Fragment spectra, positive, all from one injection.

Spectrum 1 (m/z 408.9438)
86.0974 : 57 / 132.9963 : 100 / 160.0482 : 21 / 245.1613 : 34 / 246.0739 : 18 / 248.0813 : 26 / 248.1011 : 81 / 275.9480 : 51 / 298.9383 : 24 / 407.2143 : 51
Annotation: No confident formula. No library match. RT = 1.5 min

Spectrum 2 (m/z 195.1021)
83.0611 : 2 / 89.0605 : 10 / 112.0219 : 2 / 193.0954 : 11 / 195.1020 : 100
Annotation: Ion formula probably C11H15O3+. RT = 1.5 min

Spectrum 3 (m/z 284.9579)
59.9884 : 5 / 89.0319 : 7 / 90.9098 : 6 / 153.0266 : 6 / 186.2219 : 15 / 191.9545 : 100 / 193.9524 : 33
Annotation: Reads as inorganic or metal-containing ion. Confidence 0.80. RT = 1.5 min

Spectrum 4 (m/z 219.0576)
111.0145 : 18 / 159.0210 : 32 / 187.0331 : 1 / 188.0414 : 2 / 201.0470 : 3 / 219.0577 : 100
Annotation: Ion formula probably C12H12O2P+. RT = 9.0 min

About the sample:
Organism: Homo sapiens
Acquired on: Q Exactive
Sample metadata: material: cultured cells
Project: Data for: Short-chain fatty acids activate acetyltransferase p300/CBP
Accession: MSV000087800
